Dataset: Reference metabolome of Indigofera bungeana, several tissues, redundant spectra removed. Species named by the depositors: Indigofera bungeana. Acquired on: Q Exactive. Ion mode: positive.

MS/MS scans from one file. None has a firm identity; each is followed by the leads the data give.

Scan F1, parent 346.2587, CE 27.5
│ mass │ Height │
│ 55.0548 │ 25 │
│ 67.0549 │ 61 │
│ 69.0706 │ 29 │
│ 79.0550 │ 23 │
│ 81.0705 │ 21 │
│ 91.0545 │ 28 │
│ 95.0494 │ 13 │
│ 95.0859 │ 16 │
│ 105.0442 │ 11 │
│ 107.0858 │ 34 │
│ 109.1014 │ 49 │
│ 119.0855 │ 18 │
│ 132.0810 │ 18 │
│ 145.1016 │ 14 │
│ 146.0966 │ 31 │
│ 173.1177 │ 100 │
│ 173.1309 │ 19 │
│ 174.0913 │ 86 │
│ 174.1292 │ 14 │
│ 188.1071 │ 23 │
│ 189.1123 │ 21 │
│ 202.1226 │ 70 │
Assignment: Best ion formula, uncertain: C18H36NO5+. Estimated probability 0.80.
Assigned peaks: m/z 55.0548 C4H7+ | m/z 67.0549 C5H7+ | m/z 69.0706 C5H9+ | m/z 79.0550 C6H7+ | m/z 81.0705 C6H9+ | m/z 91.0545 C7H7+ | m/z 95.0494 C6H7O+ | m/z 95.0859 C7H11+ | m/z 107.0858 C8H11+ | m/z 109.1014 C8H13+ | m/z 119.0855 C9H11+ | m/z 145.1016 C11H13+ | m/z 173.1177 C9H17O3+ | m/z 174.0913 C11H12NO+ | m/z 188.1071 C12H14NO+ | m/z 189.1123 C9H17O4+

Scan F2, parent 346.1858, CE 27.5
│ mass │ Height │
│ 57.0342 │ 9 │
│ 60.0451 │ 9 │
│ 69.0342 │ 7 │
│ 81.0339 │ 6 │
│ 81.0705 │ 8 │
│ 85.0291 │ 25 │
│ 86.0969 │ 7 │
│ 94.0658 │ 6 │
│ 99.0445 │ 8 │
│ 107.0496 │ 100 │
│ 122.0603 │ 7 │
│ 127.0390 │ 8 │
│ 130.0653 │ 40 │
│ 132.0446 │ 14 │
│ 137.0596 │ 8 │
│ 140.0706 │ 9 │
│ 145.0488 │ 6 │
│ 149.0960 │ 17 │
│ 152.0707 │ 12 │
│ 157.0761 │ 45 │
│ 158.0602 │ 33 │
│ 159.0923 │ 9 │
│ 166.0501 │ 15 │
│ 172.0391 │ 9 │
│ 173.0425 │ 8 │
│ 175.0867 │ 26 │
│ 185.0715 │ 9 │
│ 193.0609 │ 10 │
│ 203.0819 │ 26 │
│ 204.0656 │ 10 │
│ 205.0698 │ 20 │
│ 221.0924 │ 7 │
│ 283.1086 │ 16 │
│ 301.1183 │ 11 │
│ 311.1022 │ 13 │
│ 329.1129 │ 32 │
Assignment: Best ion formula, uncertain: C16H28NO7+. Estimated probability 0.86.
Assigned peaks: m/z 57.0342 C3H5O+ | m/z 69.0342 C4H5O+ | m/z 81.0339 C5H5O+ | m/z 81.0705 C6H9+ | m/z 85.0291 C4H5O2+ | m/z 99.0445 C5H7O2+ | m/z 107.0496 C7H7O+ | m/z 127.0390 C6H7O3+ | m/z 137.0596 C8H9O2+ | m/z 145.0488 C6H9O4+ | m/z 149.0960 C10H13O+ | m/z 152.0707 C8H10NO2+ | m/z 158.0602 C10H8NO+ | m/z 166.0501 C8H8NO3+ | m/z 172.0391 C10H6NO2+ | m/z 205.0698 C8H13O6+

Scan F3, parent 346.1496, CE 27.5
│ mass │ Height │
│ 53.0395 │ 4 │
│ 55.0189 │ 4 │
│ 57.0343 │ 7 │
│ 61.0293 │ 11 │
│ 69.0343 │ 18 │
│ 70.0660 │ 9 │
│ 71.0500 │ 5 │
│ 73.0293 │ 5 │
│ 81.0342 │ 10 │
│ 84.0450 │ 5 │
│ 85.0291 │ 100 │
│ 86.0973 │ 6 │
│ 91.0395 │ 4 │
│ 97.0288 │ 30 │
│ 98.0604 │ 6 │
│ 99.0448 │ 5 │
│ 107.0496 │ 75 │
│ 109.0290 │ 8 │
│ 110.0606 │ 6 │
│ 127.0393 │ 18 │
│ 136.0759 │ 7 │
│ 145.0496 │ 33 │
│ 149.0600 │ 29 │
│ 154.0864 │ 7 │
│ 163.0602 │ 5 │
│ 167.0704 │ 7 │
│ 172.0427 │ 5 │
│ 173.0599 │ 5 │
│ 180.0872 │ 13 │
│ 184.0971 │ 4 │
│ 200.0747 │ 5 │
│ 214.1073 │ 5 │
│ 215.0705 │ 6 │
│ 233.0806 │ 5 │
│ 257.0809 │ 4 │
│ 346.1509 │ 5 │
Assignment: Tentatively O=C(O)CCc1ccc(OC2OC(CO)C(O)C(O)C2O)cc1 or a related isomer (C15H20O8, [M+NH4]+). Class: Organooxygen compounds. Estimated probability 0.62.
Assigned peaks: m/z 53.0395 C4H5+ | m/z 57.0343 C3H5O+ | m/z 61.0293 C2H5O2+ | m/z 69.0343 C4H5O+ | m/z 71.0500 C4H7O+ | m/z 73.0293 C3H5O2+ | m/z 81.0342 C5H5O+ | m/z 85.0291 C4H5O2+ | m/z 97.0288 C5H5O2+ | m/z 99.0448 C5H7O2+ | m/z 107.0496 C7H7O+ | m/z 109.0290 C6H5O2+ | m/z 127.0393 C6H7O3+ | m/z 145.0496 C6H9O4+ | m/z 149.0600 C9H9O2+ | m/z 154.0864 C8H12NO2+ | m/z 163.0602 C6H11O5+ | m/z 167.0704 C9H11O3+ | m/z 173.0599 C11H9O2+ | m/z 180.0872 C6H14NO5+ | m/z 184.0971 C9H14NO3+ | m/z 214.1073 C10H16NO4+ | m/z 215.0705 C13H11O3+ | m/z 233.0806 C13H13O4+ | m/z 346.1509 C15H24NO8+ (precursor)
Possible structures for C15H20O8 [M+NH4]+ (probability): O=C(O)CCc1ccc(OC2OC(CO)C(O)C(O)C2O)cc1 62% | COC(=O)Cc1ccc(OC2OC(CO)C(O)C(O)C2O)cc1 4% | none of these 34%

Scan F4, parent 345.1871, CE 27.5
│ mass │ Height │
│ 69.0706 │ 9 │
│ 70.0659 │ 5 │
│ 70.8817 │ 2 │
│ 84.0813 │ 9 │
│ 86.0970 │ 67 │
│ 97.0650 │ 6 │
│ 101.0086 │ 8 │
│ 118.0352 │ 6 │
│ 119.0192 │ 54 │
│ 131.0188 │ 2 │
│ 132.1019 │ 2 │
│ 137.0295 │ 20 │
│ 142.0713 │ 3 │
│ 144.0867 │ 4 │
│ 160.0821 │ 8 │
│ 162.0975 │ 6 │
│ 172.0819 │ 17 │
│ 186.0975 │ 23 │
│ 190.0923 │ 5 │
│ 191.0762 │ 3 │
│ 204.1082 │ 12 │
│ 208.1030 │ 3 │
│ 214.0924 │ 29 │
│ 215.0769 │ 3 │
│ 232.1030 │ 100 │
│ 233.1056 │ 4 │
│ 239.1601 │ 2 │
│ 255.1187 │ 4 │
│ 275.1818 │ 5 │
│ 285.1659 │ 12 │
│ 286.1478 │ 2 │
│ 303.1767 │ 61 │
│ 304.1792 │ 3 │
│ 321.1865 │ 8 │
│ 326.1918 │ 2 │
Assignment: Precursor loses C2H2O to 303.1767, C2H4O2 to 285.1659. Fragments with one fitting formula: 97.0650 C6H9O+. Formula: undetermined. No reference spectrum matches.

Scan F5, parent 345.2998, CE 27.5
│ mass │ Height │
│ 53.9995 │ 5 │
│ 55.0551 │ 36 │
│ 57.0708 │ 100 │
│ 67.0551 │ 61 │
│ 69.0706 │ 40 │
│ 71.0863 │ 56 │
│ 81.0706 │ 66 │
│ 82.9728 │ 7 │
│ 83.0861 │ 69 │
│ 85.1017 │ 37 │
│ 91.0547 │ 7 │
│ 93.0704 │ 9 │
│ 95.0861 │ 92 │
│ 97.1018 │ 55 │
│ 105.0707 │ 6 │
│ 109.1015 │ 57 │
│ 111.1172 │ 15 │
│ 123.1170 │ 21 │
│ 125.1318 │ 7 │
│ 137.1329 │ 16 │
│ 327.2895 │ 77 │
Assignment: Probably MG 17:0, C20H40O4, as [M+H]+. Estimated probability 0.77.
Assigned peaks: m/z 55.0551 C4H7+ | m/z 57.0708 C4H9+ | m/z 67.0551 C5H7+ | m/z 69.0706 C5H9+ | m/z 71.0863 C5H11+ | m/z 81.0706 C6H9+ | m/z 83.0861 C6H11+ | m/z 85.1017 C6H13+ | m/z 91.0547 C7H7+ | m/z 93.0704 C7H9+ | m/z 95.0861 C7H11+ | m/z 97.1018 C7H13+ | m/z 105.0707 C8H9+ | m/z 109.1015 C8H13+ | m/z 111.1172 C8H15+ | m/z 123.1170 C9H15+ | m/z 125.1318 C9H17+ | m/z 137.1329 C10H17+ | m/z 327.2895 C20H39O3+ (H2O lost)

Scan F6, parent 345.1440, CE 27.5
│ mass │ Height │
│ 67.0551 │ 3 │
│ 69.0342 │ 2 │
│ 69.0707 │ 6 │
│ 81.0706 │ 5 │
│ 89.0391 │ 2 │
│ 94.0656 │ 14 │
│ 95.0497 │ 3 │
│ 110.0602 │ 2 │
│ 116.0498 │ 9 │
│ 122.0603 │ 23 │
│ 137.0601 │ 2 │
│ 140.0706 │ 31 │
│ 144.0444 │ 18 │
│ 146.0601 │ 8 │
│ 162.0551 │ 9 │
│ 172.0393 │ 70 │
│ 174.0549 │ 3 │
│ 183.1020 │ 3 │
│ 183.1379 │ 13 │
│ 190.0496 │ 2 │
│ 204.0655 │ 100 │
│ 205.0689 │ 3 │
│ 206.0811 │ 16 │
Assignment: Ranked ion formulas (unconfirmed): C18H21N2O5+ (score 0.86, explains 86%). If right, neutral C18H20N2O5, [M+H]+. If C18H21N2O5+: peaks explained: 206.0811 C11H12NO3+, 204.0655 C11H10NO3+, 172.0393 C10H6NO2+, 162.0551 C9H8NO2+, 146.0601 C9H8NO+, 144.0444 C9H6NO+, 140.0706 C7H10NO2+, 122.0603 C7H8NO+, 116.0498 C8H6N+, 94.0656 C6H8N+, 81.0706 C6H9+, 69.0707 C5H9+. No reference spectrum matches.

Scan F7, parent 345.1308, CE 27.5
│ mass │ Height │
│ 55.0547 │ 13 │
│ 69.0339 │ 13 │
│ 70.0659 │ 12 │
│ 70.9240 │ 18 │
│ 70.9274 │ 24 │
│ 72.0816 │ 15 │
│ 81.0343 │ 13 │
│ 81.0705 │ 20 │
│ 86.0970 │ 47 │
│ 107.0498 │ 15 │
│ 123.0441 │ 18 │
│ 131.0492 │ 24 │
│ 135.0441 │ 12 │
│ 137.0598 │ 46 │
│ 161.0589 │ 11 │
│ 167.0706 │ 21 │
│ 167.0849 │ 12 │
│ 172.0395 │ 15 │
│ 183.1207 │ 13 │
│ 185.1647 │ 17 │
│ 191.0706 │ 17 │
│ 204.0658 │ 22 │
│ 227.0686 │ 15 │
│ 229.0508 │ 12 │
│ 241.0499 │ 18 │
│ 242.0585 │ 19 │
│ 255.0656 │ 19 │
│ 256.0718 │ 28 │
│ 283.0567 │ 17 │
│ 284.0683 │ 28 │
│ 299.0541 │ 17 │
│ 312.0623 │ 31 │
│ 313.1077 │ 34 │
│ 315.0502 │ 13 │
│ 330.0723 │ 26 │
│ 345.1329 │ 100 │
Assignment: Fragments with one fitting formula: 167.0706 C9H11O3+, 137.0598 C8H9O2+, 123.0441 C7H7O2+, 69.0339 C4H5O+, 55.0547 C4H7+. Formula: undetermined. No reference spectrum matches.

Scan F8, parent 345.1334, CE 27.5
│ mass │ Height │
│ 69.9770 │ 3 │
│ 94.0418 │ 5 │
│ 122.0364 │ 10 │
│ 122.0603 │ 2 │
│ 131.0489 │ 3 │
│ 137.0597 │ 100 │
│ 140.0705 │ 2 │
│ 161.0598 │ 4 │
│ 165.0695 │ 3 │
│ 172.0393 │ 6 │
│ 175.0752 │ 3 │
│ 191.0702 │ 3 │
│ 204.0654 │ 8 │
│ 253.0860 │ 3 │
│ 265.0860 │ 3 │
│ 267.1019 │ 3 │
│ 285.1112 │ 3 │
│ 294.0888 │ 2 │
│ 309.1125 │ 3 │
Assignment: Likely formula C19H20O6 ([M+H]+, ion C19H21O6+). Estimated probability 0.71.
Assigned peaks: m/z 122.0364 C7H6O2+• | m/z 137.0597 C8H9O2+ | m/z 161.0598 C10H9O2+

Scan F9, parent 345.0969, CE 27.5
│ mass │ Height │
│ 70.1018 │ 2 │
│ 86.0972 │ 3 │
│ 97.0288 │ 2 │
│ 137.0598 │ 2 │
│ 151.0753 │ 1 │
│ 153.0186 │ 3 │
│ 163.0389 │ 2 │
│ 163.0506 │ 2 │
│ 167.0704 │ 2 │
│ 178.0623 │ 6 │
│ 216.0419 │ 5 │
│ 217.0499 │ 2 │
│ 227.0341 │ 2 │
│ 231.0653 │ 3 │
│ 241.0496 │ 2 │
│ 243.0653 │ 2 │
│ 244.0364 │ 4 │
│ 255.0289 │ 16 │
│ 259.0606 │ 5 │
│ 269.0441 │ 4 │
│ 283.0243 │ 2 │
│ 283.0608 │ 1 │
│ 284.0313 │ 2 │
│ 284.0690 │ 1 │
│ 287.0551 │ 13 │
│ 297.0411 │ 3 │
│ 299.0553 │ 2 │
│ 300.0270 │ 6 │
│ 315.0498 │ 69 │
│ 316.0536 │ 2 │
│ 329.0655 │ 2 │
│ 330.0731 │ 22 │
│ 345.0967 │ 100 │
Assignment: Tentatively 7-demethylrobustigenin, COc1cc(OC)c(-c2coc3cc(O)cc(O)c3c2=O)cc1OC or a related isomer (C18H16O7, [M+H]+). Estimated probability 0.51.
Assigned peaks: m/z 153.0186 C7H5O4+ | m/z 259.0606 C14H11O5+ (C4H6O2 lost) | m/z 269.0441 C15H9O5+ (C3H8O2 lost) | m/z 287.0551 C15H11O6+ (C3H6O lost) | m/z 315.0498 C16H11O7+ (C2H6 lost) | m/z 330.0731 C17H14O7+• | m/z 345.0967 C18H17O7+ (precursor)
Possible structures for C18H16O7 [M+H]+ (probability): 7-demethylrobustigenin, COc1cc(OC)c(-c2coc3cc(O)cc(O)c3c2=O)cc1OC 42% | none of these 58%

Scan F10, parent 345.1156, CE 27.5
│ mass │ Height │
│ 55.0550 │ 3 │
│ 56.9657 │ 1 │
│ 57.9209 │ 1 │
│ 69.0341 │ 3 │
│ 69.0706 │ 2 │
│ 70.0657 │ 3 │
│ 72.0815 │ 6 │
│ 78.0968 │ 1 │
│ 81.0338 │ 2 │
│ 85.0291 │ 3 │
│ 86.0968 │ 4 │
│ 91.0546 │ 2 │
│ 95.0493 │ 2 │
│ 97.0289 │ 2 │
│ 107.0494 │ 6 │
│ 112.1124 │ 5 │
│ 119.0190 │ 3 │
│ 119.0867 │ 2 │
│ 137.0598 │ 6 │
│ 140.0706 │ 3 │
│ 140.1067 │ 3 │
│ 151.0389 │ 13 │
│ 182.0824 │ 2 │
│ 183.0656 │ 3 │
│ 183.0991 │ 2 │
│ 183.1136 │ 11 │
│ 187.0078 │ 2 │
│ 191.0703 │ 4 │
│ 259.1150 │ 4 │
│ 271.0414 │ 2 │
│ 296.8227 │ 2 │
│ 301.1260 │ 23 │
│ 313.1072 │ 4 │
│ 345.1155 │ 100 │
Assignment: Precursor loses CO2 to 301.1260, C3H2O3 to 259.1150. Fragments with one fitting formula: 140.1067 C8H14NO+, 140.0706 C7H10NO2+, 137.0598 C8H9O2+, 112.1124 C7H14N+, 107.0494 C7H7O+, 97.0289 C5H5O2+, 95.0493 C6H7O+, 91.0546 C7H7+, 86.0968 C5H12N+, 81.0338 C5H5O+. Formula: undetermined. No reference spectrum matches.

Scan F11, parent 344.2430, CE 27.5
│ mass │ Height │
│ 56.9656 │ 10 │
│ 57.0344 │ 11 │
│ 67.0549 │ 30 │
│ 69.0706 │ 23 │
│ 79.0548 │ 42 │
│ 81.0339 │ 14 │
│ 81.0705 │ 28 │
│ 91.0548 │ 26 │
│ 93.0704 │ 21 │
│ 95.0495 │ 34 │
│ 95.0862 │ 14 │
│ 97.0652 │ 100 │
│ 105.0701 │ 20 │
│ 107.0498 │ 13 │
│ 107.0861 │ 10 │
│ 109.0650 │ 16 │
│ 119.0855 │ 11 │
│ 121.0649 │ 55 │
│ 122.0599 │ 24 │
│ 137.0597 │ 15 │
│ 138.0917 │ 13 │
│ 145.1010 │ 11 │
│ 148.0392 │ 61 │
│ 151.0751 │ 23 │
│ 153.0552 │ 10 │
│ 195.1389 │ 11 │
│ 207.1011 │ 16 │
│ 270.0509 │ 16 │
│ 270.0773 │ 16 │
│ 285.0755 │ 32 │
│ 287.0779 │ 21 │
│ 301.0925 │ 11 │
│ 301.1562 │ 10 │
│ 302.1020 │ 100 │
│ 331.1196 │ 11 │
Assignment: Ion formula C18H34NO5+; adduct and structure open. Estimated probability 0.94.
Assigned peaks: m/z 57.0344 C3H5O+ | m/z 67.0549 C5H7+ | m/z 69.0706 C5H9+ | m/z 79.0548 C6H7+ | m/z 81.0339 C5H5O+ | m/z 81.0705 C6H9+ | m/z 91.0548 C7H7+ | m/z 93.0704 C7H9+ | m/z 95.0495 C6H7O+ | m/z 95.0862 C7H11+ | m/z 97.0652 C6H9O+ | m/z 105.0701 C8H9+ | m/z 107.0498 C7H7O+ | m/z 107.0861 C8H11+ | m/z 109.0650 C7H9O+ | m/z 119.0855 C9H11+ | m/z 121.0649 C8H9O+ | m/z 137.0597 C8H9O2+ | m/z 145.1010 C11H13+ | m/z 151.0751 C9H11O2+ | m/z 153.0552 C8H9O3+ | m/z 195.1389 C12H19O2+

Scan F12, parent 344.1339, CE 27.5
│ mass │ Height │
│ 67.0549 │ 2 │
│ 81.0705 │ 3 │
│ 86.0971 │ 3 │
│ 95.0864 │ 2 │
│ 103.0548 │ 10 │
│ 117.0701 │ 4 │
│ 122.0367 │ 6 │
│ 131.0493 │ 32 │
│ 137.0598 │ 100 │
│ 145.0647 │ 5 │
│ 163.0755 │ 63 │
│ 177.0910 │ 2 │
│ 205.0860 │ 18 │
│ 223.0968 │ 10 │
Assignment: Likely formula C15H18O8 ([M+NH4]+, ion C15H22NO8+). Estimated probability 0.71.
Assigned peaks: m/z 103.0548 C8H7+ | m/z 131.0493 C9H7O+ | m/z 137.0598 C8H9O2+ | m/z 145.0647 C10H9O+ | m/z 163.0755 C10H11O2+ | m/z 205.0860 C12H13O3+ | m/z 223.0968 C12H15O4+

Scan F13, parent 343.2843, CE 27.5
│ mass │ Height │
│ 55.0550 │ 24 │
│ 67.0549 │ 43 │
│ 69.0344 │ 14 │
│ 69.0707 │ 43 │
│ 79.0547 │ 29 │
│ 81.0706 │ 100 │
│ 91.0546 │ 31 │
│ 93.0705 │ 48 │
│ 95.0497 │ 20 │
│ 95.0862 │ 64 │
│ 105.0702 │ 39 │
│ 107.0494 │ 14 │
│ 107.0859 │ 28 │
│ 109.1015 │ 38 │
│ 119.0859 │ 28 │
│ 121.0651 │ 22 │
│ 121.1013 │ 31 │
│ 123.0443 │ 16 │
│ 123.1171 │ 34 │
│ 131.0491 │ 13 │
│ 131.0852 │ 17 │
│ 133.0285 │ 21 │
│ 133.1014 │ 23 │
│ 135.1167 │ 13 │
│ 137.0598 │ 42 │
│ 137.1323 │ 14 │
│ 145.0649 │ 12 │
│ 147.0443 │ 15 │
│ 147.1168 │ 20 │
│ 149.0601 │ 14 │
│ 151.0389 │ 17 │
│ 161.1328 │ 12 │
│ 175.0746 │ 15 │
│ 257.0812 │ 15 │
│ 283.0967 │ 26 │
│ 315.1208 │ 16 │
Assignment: Likely formula C20H38O4 ([M+H]+, ion C20H39O4+). Estimated probability 0.85.
Assigned peaks: m/z 55.0550 C4H7+ | m/z 67.0549 C5H7+ | m/z 69.0344 C4H5O+ | m/z 69.0707 C5H9+ | m/z 79.0547 C6H7+ | m/z 81.0706 C6H9+ | m/z 91.0546 C7H7+ | m/z 93.0705 C7H9+ | m/z 95.0497 C6H7O+ | m/z 95.0862 C7H11+ | m/z 105.0702 C8H9+ | m/z 107.0494 C7H7O+ | m/z 107.0859 C8H11+ | m/z 109.1015 C8H13+ | m/z 119.0859 C9H11+ | m/z 121.0651 C8H9O+ | m/z 121.1013 C9H13+ | m/z 123.0443 C7H7O2+ | m/z 123.1171 C9H15+ | m/z 131.0852 C10H11+ | m/z 133.1014 C10H13+ | m/z 135.1167 C10H15+ | m/z 137.0598 C8H9O2+ | m/z 137.1323 C10H17+ | m/z 147.1168 C11H15+ | m/z 161.1328 C12H17+

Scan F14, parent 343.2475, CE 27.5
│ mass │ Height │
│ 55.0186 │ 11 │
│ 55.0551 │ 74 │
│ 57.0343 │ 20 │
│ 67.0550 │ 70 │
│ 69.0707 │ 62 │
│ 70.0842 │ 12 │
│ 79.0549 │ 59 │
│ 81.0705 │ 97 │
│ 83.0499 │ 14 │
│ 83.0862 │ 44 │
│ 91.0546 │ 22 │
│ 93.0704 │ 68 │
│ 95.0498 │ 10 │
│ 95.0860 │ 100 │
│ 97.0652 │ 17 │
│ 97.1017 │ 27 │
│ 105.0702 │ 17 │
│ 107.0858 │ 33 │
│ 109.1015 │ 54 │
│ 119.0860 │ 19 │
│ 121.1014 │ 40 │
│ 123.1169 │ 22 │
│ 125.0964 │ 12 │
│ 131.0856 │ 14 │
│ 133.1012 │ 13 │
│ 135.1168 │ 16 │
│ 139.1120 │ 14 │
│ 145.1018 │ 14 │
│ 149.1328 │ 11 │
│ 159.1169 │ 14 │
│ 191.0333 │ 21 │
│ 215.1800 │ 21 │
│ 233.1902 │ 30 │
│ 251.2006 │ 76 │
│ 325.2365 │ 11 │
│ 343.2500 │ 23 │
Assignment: Likely formula C19H34O5 ([M+H]+, ion C19H35O5+). Estimated probability 0.81.
Assigned peaks: m/z 55.0186 C3H3O+ | m/z 55.0551 C4H7+ | m/z 57.0343 C3H5O+ | m/z 67.0550 C5H7+ | m/z 69.0707 C5H9+ | m/z 79.0549 C6H7+ | m/z 81.0705 C6H9+ | m/z 83.0499 C5H7O+ | m/z 83.0862 C6H11+ | m/z 91.0546 C7H7+ | m/z 93.0704 C7H9+ | m/z 95.0498 C6H7O+ | m/z 95.0860 C7H11+ | m/z 97.0652 C6H9O+ | m/z 97.1017 C7H13+ | m/z 105.0702 C8H9+ | m/z 107.0858 C8H11+ | m/z 109.1015 C8H13+ | m/z 119.0860 C9H11+ | m/z 121.1014 C9H13+ | m/z 123.1169 C9H15+ | m/z 125.0964 C8H13O+ | m/z 131.0856 C10H11+ | m/z 133.1012 C10H13+ | m/z 135.1168 C10H15+ | m/z 139.1120 C9H15O+ | m/z 145.1018 C11H13+ | m/z 149.1328 C11H17+ | m/z 159.1169 C12H15+ | m/z 215.1800 C16H23+ | m/z 233.1902 C16H25O+ | m/z 251.2006 C16H27O2+ (C3H8O3 lost) | m/z 325.2365 C19H33O4+ (H2O lost) | m/z 343.2500 C19H35O5+ (precursor)

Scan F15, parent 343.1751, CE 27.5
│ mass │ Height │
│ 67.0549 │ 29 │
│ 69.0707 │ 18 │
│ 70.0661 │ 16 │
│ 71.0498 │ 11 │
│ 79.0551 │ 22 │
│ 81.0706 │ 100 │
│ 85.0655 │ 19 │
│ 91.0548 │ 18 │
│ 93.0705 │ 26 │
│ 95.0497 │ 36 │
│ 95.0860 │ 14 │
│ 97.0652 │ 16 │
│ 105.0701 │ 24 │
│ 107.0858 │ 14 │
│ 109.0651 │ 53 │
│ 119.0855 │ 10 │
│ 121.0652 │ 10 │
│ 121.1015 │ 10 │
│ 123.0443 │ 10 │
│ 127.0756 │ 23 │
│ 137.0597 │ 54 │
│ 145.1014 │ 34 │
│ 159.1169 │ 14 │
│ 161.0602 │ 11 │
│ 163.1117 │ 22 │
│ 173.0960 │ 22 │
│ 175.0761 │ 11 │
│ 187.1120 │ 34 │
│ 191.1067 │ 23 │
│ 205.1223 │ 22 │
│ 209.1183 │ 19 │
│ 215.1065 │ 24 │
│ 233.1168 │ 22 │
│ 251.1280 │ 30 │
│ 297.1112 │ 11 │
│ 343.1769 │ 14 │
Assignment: Precursor loses C6H12O6 to 163.1117. Fragments with one fitting formula: 163.1117 C11H15O+, 159.1169 C12H15+, 145.1014 C11H13+, 137.0597 C8H9O2+, 127.0756 C7H11O2+, 123.0443 C7H7O2+, 121.1015 C9H13+, 121.0652 C8H9O+, 119.0855 C9H11+, 109.0651 C7H9O+, 107.0858 C8H11+, 105.0701 C8H9+, 97.0652 C6H9O+, 95.0860 C7H11+, 95.0497 C6H7O+, 91.0548 C7H7+. Formula: undetermined. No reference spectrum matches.
